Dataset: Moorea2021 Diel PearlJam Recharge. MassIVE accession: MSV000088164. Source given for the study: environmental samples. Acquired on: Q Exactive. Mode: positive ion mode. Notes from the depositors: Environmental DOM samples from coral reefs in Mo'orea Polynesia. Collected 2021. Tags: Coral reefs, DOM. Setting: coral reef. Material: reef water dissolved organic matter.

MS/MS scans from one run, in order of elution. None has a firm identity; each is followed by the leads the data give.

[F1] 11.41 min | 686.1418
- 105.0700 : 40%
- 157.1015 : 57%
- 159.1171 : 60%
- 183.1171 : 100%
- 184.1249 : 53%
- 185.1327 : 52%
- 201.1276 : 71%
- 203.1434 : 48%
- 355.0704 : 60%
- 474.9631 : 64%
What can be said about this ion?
Small ions: 159.1171 C12H15+, 157.1015 C12H13+, 105.0700 C8H9+.

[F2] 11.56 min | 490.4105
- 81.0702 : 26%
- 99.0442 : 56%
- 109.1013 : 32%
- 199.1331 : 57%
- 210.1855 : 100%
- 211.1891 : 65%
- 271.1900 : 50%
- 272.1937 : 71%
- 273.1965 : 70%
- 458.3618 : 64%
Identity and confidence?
Small ions: 109.1013 C8H13+, 99.0442 C5H7O2+, 81.0702 C6H9+.

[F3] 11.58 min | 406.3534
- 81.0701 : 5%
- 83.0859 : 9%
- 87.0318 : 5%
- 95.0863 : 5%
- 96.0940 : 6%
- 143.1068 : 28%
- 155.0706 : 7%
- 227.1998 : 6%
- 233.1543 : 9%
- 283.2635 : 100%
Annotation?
Likely formula C22H44O5 ([M+NH4]+, ion C22H48NO5+). Some main peaks are unassigned, so the spectrum may be mixed.

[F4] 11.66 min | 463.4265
- 83.0861 : 15% [C6H11+]
- 95.0862 : 10% [C7H11+]
- 109.1016 : 14% [C8H13+]
- 182.1541 : 100% [C11H20NO+]
- 185.1175 : 10%
- 186.1216 : 10%
- 199.1329 : 30%
- 199.1804 : 41% [C11H23N2O+]
- 200.1374 : 18%
- 463.4204 : 14%
What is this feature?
Ion formula probably C29H55N2O2+.

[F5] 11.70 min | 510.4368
- 83.0857 : 5% [C6H11+]
- 85.1014 : 15% [C6H13+]
- 89.0599 : 100%
- 97.1013 : 5% [C7H13+]
- 126.0916 : 8%
- 133.0860 : 46%
- 177.1122 : 14%
- 283.1754 : 13% [C12H27O7+]
- 299.2944 : 5%
- 493.4106 : 17% [C27H57O7+]
Which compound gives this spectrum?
[M+NH4]+ of C27H56O7; a weak lead is CCCCCCCCCCCCCCCOCCOCCOCCOCCOCCOCCO or something close to it. Likely class: Organooxygen compounds.
Structure candidates for C27H56O7 [M+NH4]+, most likely first: CCCCCCCCCCCCCCCOCCOCCOCCOCCOCCOCCO (0.50); none of these (0.50)

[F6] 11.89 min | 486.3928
- 81.0702 : 12% [C6H9+]
- 95.0855 : 14% [C7H11+]
- 111.0445 : 21% [C6H7O2+]
- 129.0548 : 14% [C6H9O3+]
- 137.1324 : 7% [C10H17+]
- 143.0706 : 10% [C7H11O3+]
- 161.0811 : 10%
- 283.1909 : 17%
- 315.2183 : 21% [C18H30NNaO2+•]
- 486.3929 : 100% [precursor]
Identity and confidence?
Ion formula probably C29H53NNaO3+. Another ion of the same compound would help confirm this.

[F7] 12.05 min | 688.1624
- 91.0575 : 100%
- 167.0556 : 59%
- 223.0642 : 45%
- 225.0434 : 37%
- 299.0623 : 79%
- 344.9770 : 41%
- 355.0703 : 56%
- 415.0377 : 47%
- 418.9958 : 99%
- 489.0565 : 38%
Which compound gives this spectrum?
Likely siloxane background ion.

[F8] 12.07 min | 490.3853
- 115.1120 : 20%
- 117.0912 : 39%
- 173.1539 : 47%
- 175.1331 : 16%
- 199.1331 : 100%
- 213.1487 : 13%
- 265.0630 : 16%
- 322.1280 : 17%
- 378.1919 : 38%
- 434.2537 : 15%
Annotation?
Small ions: 173.1539 C10H21O2+, 117.0912 C6H13O2+, 115.1120 C7H15O+.

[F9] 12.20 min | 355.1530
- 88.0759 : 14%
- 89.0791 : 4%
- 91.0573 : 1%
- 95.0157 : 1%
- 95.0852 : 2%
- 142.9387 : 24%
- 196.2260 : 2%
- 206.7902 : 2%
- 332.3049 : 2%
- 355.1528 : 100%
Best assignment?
Small ions: 95.0852 C7H11+, 88.0759 C4H10NO+.

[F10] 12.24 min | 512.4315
- 81.0700 : 7% [C6H9+]
- 86.0602 : 49% [C4H8NO+]
- 87.0442 : 28% [C4H7O2+]
- 89.0599 : 28%
- 97.1013 : 6% [C7H13+]
- 133.0862 : 12%
- 175.0967 : 31% [C8H15O4+]
- 192.1233 : 22% [C8H18NO4+]
- 362.3424 : 100% [C24H44NO+]
- 512.4317 : 55% [precursor]
Identity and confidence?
Ion formula probably C30H58NO5+.

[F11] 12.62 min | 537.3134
- 281.2963 : 4%
- 282.2794 : 10%
- 299.0627 : 3%
- 299.3063 : 3%
- 300.0629 : 4%
- 327.0785 : 91% [C18H16O4P+]
- 385.3297 : 3%
- 397.1569 : 54% [C23H26O4P+]
- 467.2353 : 62% [C28H36O4P+]
- 537.3132 : 100% [precursor]
What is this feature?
Likely formula C33H45O4P ([M+H]+, ion C33H46O4P+). Likely class: Organic phosphoric acids and derivatives.
Structure candidates for C33H45O4P [M+H]+, most likely first: tris[4-(2-methylbutan-2-yl)phenyl] phosphate, CCC(C)(C)c1ccc(OP(=O)(Oc2ccc(C(C)(C)CC)cc2)Oc2ccc(C(C)(C)CC)cc2)cc1 (0.49); tris[2-(2-methylbutan-2-yl)phenyl] phosphate, CCC(C)(C)c1ccccc1OP(=O)(Oc1ccccc1C(C)(C)CC)Oc1ccccc1C(C)(C)CC (0.03); tris(4-pentan-3-ylphenyl) phosphate, CCC(CC)c1ccc(OP(=O)(Oc2ccc(C(CC)CC)cc2)Oc2ccc(C(CC)CC)cc2)cc1 (0.03); none of these (0.45)

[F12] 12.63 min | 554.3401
- 83.0863 : 2%
- 95.0855 : 2%
- 99.0441 : 3%
- 203.1807 : 2%
- 327.0786 : 41% [C18H16O4P+]
- 345.7186 : 2%
- 397.1565 : 34% [C23H26O4P+]
- 434.2125 : 2%
- 467.2361 : 39% [C28H36O4P+]
- 537.3134 : 100% [C33H46O4P+]
What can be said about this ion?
Ion formula probably C33H49NO4P+.
Structure candidates for C33H45O4P [M+NH4]+, most likely first: tris[4-(2-methylbutan-2-yl)phenyl] phosphate, CCC(C)(C)c1ccc(OP(=O)(Oc2ccc(C(C)(C)CC)cc2)Oc2ccc(C(C)(C)CC)cc2)cc1 (0.46); tris(4-pentylphenyl) phosphate, CCCCCc1ccc(OP(=O)(Oc2ccc(CCCCC)cc2)Oc2ccc(CCCCC)cc2)cc1 (0.05); none of these (0.49)

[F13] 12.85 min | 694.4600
- 121.0650 : 21% [C8H9O+]
- 149.0963 : 76% [C10H13O+]
- 177.1275 : 51% [C12H17O+]
- 205.1590 : 100% [C14H21O+]
- 227.2008 : 9% [C14H27O2+]
- 305.0941 : 24% [C16H18O4P+]
- 361.1567 : 75% [C20H26O4P+]
- 417.2195 : 55% [C24H34O4P+]
- 473.2822 : 78% [C28H42O4P+]
- 621.3721 : 26% [C38H54O5P+]
Which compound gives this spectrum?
Ion formula probably C42H65NO5P+. Another ion of the same compound would help confirm this.

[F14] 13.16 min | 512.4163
- 85.1011 : 14% [C6H13+]
- 89.0598 : 100% [C4H9O2+]
- 97.1012 : 4% [C7H13+]
- 111.1169 : 4% [C8H15+]
- 117.0914 : 6% [C6H13O2+]
- 133.0860 : 56% [C6H13O3+]
- 177.1122 : 22% [C8H17O4+]
- 301.2737 : 5%
- 327.2014 : 8% [C14H31O8+]
- 495.3915 : 16%
What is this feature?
Likely Dodecylheptaglycol, CCCCCCCCCCCCOCCOCCOCCOCCOCCOCCOCCO or a close isomer (C26H54O8, [M+NH4]+).
Structure candidates for C26H54O8 [M+NH4]+, most likely first: Dodecylheptaglycol, CCCCCCCCCCCCOCCOCCOCCOCCOCCOCCOCCO (0.70); none of these (0.30)
